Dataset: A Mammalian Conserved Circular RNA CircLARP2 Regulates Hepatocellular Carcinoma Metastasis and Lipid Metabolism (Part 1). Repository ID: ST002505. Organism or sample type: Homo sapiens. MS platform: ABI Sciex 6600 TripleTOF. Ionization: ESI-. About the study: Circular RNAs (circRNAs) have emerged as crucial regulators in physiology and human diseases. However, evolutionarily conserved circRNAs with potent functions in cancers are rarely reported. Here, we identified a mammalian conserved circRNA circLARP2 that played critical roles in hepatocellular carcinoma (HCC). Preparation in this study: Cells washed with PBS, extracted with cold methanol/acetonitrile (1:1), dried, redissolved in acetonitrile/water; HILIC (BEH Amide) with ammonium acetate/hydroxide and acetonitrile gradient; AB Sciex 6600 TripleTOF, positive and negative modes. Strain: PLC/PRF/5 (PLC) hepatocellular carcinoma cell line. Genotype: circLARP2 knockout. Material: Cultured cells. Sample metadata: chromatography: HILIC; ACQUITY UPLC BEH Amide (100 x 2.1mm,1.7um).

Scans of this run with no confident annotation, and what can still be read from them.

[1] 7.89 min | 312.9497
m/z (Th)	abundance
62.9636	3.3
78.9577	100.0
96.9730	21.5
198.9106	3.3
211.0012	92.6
Likely inorganic or metal-containing ion. Estimated probability 0.80.

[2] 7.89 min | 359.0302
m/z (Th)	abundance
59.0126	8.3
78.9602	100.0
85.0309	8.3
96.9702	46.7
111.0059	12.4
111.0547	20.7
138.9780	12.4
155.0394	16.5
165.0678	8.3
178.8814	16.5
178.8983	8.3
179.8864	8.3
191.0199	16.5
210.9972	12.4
Likely inorganic or metal-containing ion. Estimated probability 0.80.

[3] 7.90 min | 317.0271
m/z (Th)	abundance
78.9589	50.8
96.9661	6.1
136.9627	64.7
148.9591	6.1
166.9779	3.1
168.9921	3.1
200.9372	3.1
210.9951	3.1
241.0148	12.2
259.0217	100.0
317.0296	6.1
Likely formula C8H15O11P ([M-H]-, ion C8H14O11P-). Estimated probability 0.76.
Annotated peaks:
78.9589 = O3P-
259.0217 = C6H12O9P- loss of C2H2O2
317.0296 = C8H14O11P- (precursor)

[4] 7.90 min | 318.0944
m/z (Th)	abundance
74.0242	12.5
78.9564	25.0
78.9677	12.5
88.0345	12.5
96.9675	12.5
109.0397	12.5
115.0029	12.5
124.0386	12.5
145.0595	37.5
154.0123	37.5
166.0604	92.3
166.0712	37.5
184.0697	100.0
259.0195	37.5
Best ion formula, uncertain: C11H16N3O8-. Estimated probability 0.60.
Annotated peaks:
74.0242 = C2H4NO2-
109.0397 = C5H5N2O-
115.0029 = C4H3O4-
166.0712 = C5H12NO5- loss of C6H4N2O3
259.0195 = C8H7N2O8- loss of C3H9N

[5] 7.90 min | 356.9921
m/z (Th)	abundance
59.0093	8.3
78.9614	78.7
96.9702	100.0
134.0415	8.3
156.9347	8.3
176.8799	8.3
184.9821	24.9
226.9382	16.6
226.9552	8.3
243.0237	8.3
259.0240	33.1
Likely inorganic or metal-containing ion. Estimated probability 0.65.

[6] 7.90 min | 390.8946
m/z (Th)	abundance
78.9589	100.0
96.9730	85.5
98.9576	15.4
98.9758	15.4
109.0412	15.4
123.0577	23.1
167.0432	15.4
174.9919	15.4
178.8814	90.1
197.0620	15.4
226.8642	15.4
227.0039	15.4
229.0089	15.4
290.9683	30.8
No confident formula. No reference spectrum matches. The spectrum may be mixed.

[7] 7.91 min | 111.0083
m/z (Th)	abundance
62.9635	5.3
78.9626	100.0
Likely formula C5H4O3 ([M-H]-, ion C5H3O3-). Some main peaks are unassigned, so the spectrum may be mixed.

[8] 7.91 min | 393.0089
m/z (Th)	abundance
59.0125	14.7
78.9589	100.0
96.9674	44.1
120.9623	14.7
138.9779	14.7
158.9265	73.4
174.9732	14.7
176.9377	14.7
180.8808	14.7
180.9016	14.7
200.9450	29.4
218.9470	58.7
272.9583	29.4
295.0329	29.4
Likely inorganic or metal-containing ion. Estimated probability 0.65.

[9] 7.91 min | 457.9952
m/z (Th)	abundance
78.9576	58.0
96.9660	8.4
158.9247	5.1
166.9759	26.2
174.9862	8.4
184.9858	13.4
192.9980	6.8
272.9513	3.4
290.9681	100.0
Likely inorganic or metal-containing ion. Estimated probability 0.80. The spectrum may be mixed.

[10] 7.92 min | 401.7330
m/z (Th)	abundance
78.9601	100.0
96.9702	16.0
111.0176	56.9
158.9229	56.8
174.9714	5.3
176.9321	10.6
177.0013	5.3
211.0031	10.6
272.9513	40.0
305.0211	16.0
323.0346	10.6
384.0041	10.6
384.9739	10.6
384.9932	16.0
Likely inorganic or metal-containing ion. Estimated probability 0.80.

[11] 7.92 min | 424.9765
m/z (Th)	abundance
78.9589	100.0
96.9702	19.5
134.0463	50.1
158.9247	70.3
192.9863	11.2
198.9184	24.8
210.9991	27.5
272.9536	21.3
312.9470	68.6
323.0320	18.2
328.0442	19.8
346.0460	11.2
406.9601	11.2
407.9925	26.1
[M+Na-2H]- of C9H14N2O12P2, probably Uridine 5'-diphosphate, O=c1ccn(C2OC(COP(=O)(O)OP(=O)(O)O)C(O)C2O)c(=O)[nH]1. Another ion of the same compound would help confirm this. Estimated probability 0.76.
Annotated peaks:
78.9589 = O3P- metaphosphate
96.9702 = H2O4P- dihydrogen phosphate
134.0463 = C4H8NO4-

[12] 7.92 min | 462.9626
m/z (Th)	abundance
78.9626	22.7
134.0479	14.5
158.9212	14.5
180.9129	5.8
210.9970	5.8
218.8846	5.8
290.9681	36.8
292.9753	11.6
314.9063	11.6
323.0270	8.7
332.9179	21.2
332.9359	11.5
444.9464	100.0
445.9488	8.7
Likely inorganic or metal-containing ion. Estimated probability 0.65.

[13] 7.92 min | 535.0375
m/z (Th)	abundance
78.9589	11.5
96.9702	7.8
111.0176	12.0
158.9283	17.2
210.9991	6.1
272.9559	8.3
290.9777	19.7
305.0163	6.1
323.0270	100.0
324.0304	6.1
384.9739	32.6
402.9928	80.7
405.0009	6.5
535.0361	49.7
Best ion formula, uncertain: C14H21N2O16P2-. Another ion of the same compound would help confirm this. Estimated probability 0.59.
Annotated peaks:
78.9589 = O3P-
96.9702 = H2O4P-
402.9928 = C9H13N2O12P2- loss of C5H8O4
535.0361 = C14H21N2O16P2- (precursor)

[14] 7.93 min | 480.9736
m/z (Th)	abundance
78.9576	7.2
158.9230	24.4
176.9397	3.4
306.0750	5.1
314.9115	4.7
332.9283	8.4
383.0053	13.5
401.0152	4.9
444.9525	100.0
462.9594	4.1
Likely inorganic or metal-containing ion. Estimated probability 0.80.

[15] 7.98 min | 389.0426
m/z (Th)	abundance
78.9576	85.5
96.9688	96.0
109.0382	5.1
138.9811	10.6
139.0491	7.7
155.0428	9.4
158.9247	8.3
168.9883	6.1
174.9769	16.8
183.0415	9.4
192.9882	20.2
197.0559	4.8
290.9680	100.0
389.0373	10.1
Likely formula C8H15N2O8PS ([M+CH3COO]-, ion C10H18N2O10PS-). Another ion of the same compound would help confirm this. Estimated probability 0.79.
Annotated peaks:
96.9688 = H2O4P-
290.9680 = C4H8N2O9PS- loss of C6H10O
389.0373 = C10H18N2O10PS- (precursor)

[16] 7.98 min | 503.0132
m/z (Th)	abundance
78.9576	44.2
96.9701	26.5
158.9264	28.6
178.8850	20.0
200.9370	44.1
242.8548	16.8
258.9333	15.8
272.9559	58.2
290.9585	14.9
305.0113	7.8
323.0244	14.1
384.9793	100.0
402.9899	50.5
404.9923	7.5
Likely inorganic or metal-containing ion. Estimated probability 0.80.

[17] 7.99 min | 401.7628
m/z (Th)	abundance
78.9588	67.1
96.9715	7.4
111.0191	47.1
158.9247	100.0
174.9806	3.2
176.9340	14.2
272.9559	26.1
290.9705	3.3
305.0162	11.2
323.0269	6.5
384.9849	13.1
Likely inorganic or metal-containing ion. Estimated probability 0.80.

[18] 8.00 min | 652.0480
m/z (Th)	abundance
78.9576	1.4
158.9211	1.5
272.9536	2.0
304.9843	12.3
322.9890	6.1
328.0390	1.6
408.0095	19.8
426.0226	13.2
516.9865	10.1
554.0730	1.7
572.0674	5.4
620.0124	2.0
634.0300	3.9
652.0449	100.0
Likely formula C16H26N5O17P3 ([M-H]-, ion C16H25N5O17P3-). Estimated probability 0.85.

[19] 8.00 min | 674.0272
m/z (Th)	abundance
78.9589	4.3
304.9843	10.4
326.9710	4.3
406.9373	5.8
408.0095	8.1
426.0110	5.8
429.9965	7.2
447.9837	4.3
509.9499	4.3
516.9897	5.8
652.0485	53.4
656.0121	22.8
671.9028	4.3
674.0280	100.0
Likely formula C16H26N5O17P3 ([M+Na-2H]-, ion C16H24N5NaO17P3-). Another ion of the same compound would help confirm this. Estimated probability 0.84.
Annotated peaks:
78.9589 = O3P-
656.0121 = C16H22N5NaO16P3- loss of H2O
674.0280 = C16H24N5NaO17P3- (precursor)

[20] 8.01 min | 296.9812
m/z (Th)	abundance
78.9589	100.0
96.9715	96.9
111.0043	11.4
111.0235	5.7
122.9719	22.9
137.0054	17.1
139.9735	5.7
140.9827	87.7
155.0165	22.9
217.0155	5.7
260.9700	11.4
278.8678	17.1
Likely inorganic or metal-containing ion. Estimated probability 0.80.

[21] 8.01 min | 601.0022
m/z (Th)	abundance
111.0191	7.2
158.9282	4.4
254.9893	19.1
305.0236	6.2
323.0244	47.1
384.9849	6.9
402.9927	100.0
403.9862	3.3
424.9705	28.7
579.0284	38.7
Neutral losses: C6H8O6 to 424.9705. Low-mass fragments fit 111.0191 C4H3N2O2-. No confident formula. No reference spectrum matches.

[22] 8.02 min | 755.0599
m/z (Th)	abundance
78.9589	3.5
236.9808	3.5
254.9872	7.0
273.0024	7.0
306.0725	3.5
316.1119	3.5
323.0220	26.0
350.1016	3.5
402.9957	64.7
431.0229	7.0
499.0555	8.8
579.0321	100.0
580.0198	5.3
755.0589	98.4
Likely formula C21H30N2O24P2 ([M-H]-, ion C21H29N2O24P2-).

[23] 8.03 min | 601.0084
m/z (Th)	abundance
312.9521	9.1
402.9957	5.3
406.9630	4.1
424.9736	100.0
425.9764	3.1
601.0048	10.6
Tentatively Uridine 5'-diphosphoglucuronic acid, O=C(O)C1OC(OP(=O)(O)OP(=O)(O)OCC2OC(n3ccc(=O)[nH]c3=O)C(O)C2O)C(O)C(O)C1O or a related isomer (C15H22N2O18P2, [M+Na-2H]-). Another ion of the same compound would help confirm this. Estimated probability 0.68.

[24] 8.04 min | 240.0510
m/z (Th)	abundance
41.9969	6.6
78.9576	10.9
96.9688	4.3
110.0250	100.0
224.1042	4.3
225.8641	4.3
Best ion formula, uncertain: C10H10NO6-. This scan alone may not settle the call. Estimated probability 0.72.
Annotated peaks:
110.0250 = C5H4NO2- loss of C5H6O4

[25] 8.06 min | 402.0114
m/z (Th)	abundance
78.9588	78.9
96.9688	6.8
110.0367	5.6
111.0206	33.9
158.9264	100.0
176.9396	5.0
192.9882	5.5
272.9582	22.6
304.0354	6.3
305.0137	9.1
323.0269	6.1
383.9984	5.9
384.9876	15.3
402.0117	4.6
Likely formula C9H15N3O11P2 ([M-H]-, ion C9H14N3O11P2-). Estimated probability 0.99.
Chance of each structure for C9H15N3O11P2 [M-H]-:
NP(=O)(O)OP(=O)(O)OCC1OC(n2ccc(=O)[nH]c2=O)C(O)C1O: 21%
Cytidine 5'-diphosphate, N=c1ccn(C2OC(COP(=O)(O)OP(=O)(O)O)C(O)C2O)c(O)n1: 12%
something else: 67%
Annotated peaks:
78.9588 = O3P-
96.9688 = H2O4P-
272.9582 = C5H7O9P2- loss of C4H7N3O2
304.0354 = C9H11N3O7P- loss of H3PO4
383.9984 = C9H12N3O10P2- loss of H2O
402.0117 = C9H14N3O11P2- (precursor)

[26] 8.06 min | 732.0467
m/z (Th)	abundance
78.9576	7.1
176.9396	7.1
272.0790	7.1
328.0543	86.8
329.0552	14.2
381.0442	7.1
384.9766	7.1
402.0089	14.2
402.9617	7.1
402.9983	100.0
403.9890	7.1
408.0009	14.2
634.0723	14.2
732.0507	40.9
Best ion formula, uncertain: C19H25N7O18P3-. Estimated probability 0.68.
Chance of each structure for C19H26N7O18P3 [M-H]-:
Nc1ncnc2c1ncn2C1OC(COP(=O)(O)OP(=O)(O)OP(=O)(O)OCC2OC(n3ccc(=O)[nH]c3=O)C(O)C2O)C(O)C1O: 17%
Nc1ncnc2c1ncn2C1OC(COP(=O)(OCC2OC(n3ccc(=O)[nH]c3=O)C(O)C2O)OP(=O)(O)OP(=O)(O)O)C(O)C1O: 9%
Nc1ncnc2c1ncn2C1OC(CO)C(OP(=O)(O)OP(=O)(O)OP(=O)(O)OCC2OC(n3ccc(=O)[nH]c3=O)C(O)C2O)C1O: 7%
Nc1nc2c(ncn2C2CC(O)C(COP(=O)(O)OP(=O)(O)OP(=O)(O)OCC3OC(n4ccc(=O)[nH]c4=O)C(O)C3O)O2)c(=O)[nH]1: 6%
Nc1nc2c(ncn2C2OC(COP(=O)(O)OP(=O)(O)OP(=O)(O)OCC3OC(n4ccc(=O)[nH]c4=O)C(O)C3O)CC2O)c(=O)[nH]1: 5%
something else: 56%
Annotated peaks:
634.0723 = C19H22N7O14P2- loss of H3PO4
732.0507 = C19H25N7O18P3- (precursor)

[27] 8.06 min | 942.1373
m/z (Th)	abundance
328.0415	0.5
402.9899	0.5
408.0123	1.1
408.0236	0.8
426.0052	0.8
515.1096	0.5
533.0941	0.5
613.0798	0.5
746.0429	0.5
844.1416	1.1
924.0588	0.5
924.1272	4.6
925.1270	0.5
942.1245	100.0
Tentatively CC(C)(COP(=O)(O)OP(=O)(O)OCC1OC(n2cnc3c(N)ncnc32)C(O)C1OP(=O)(O)O)C(O)C(=O)NCCC(=O)NCCSC(=O)C1OC(O)C(O)C(O)C1O or a related isomer (C27H44N7O22P3S, [M-H]-). Estimated probability 0.51.
Chance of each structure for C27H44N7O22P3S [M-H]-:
CC(C)(COP(=O)(O)OP(=O)(O)OCC1OC(n2cnc3c(N)ncnc32)C(O)C1OP(=O)(O)O)C(O)C(=O)NCCC(=O)NCCSC(=O)C1OC(O)C(O)C(O)C1O: 12%
CC(C)(COP(=O)(O)OP(=O)(O)OCC1OC(n2cnc3c(N)ncnc32)C(O)C1OP(=O)(O)O)C(O)C(=O)NCCC(=O)NCCSC(=O)C(CCC(=O)O)C(O)(O)O: 9%
something else: 79%
Annotated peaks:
924.1272 = C27H41N7O21P3S- loss of H2O

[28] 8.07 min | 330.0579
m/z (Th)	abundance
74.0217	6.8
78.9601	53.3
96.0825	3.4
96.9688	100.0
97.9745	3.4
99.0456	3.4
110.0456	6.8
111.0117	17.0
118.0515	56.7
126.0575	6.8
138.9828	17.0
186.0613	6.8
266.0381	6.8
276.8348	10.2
Likely inorganic or metal-containing ion. Estimated probability 0.80.

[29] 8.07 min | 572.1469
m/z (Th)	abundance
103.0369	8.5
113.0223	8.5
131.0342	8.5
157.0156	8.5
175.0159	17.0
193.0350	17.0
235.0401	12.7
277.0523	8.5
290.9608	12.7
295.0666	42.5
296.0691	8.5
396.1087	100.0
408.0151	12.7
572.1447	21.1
Best ion formula, uncertain: C20H30NO18-. Estimated probability 0.58.
Chance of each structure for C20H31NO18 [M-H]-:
beta-GlcpA-(1->4)-GlcpNAc-(1->4)-GlcpA, CC(=O)NC1C(OC2C(C(=O)O)OC(O)C(O)C2O)OC(CO)C(OC2OC(C(=O)O)C(O)C(O)C2O)C1O: 19%
CC(=O)NC1C(OC2C(C(=O)O)OC(O)C(O)C2O)OC(CO)C(O)C1OC1OC(C(=O)O)C(O)C(O)C1O: 8%
CC(=O)NC1C(OC2C(O)C(O)OC(C(=O)O)C2O)OC(CO)C(OC2OC(C(=O)O)C(O)C(O)C2O)C1O: 7%
something else: 66%
Annotated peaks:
131.0342 = C5H7O4-
193.0350 = C6H9O7-
295.0666 = C10H15O10-
408.0151 = C13H12O15-•
572.1447 = C20H30NO18- (precursor)
